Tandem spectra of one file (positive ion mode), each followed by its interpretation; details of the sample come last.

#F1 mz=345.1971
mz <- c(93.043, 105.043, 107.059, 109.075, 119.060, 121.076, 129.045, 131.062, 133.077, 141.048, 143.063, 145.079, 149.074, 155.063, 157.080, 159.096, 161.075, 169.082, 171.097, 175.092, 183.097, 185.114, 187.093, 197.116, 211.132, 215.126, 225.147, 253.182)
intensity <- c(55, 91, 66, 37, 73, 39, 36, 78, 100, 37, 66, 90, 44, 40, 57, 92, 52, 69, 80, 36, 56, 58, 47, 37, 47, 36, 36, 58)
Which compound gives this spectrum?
Small ions: 129.045 C8H5N2+, 121.076 C7H9N2+. No formula scored well. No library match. Retention 270 s.

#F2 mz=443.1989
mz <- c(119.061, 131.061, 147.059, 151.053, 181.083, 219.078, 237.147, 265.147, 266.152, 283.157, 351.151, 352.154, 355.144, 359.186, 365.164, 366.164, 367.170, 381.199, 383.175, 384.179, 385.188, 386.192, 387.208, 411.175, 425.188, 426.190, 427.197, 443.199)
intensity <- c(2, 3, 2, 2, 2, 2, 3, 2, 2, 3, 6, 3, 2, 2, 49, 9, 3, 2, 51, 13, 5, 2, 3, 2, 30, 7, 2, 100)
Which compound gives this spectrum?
Precursor loses H2O to 425.188. Small ions: 131.061 C8H7N2+. No formula scored well. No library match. Retention 218 s.

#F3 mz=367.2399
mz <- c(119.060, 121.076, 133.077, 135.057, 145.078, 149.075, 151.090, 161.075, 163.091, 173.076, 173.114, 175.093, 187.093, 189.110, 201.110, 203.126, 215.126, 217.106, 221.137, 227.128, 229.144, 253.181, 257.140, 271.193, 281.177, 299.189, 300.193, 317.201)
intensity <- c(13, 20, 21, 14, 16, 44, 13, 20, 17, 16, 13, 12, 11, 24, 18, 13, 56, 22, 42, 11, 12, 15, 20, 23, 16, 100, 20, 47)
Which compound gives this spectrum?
Small ions: 121.076 C7H9N2+, 119.060 C7H7N2+. No formula scored well. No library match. Retention 238 s.

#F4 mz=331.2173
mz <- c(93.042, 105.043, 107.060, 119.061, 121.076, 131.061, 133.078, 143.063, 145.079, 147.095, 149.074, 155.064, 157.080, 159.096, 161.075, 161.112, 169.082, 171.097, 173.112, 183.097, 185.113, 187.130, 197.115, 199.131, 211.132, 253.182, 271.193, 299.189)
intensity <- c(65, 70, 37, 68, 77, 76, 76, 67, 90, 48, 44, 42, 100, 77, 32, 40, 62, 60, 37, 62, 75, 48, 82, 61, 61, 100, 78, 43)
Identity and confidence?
Precursor loses CH4O to 299.189. Small ions: 121.076 C7H9N2+. No formula scored well. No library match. Retention 237 s.

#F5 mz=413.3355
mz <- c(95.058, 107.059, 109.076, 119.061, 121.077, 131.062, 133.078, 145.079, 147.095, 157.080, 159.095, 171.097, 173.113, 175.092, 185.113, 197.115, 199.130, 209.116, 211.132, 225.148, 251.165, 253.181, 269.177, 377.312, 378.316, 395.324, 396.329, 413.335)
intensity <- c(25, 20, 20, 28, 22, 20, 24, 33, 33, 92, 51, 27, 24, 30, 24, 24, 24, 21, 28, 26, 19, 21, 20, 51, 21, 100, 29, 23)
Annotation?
Precursor loses H2O to 395.324. Small ions: 119.061 C7H7N2+, 109.076 C6H9N2+. No formula scored well. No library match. Retention 272 s.

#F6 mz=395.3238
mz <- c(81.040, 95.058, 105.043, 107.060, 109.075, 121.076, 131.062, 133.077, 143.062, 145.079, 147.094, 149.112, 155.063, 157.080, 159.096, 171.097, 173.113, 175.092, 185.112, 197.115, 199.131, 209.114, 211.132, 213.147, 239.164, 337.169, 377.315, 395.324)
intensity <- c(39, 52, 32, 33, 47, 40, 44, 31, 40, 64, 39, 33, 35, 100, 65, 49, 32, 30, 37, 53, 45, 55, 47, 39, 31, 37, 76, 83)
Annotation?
Small ions: 121.076 C7H9N2+, 107.060 C6H7N2+. No formula scored well. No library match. Retention 273 s.

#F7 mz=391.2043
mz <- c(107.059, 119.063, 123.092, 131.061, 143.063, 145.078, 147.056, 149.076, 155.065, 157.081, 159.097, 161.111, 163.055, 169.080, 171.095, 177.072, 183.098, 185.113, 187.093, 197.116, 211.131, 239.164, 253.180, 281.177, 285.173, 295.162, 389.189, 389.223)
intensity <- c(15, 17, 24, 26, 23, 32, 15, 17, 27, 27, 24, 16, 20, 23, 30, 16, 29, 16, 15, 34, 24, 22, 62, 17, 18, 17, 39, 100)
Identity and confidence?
Small ions: 163.055 C13H7+, 123.092 C7H11N2+. No formula scored well. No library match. Retention 241 s.

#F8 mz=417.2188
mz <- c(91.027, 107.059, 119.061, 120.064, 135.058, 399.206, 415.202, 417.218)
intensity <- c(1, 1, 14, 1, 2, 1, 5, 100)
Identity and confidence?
Small ions: 119.061 C7H7N2+. Ranked ion formulas (unconfirmed): C26H29N2O3+, score 0.49. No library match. Retention 265 s.

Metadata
Source: Sarcophyton glaucum
Instrument: maXis
Study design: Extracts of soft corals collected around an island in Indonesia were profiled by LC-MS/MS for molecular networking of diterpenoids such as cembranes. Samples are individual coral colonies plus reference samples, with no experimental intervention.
Setting: marine, 5-30 m depth
Extract: dichloromethane-methanol (1:1)
Method: C18 reverse phase, ESI positive, maXis
Material: soft coral, dried
Study: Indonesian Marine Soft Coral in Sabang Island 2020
Keywords: Diterpenoid, Cembrane, Sabang Island
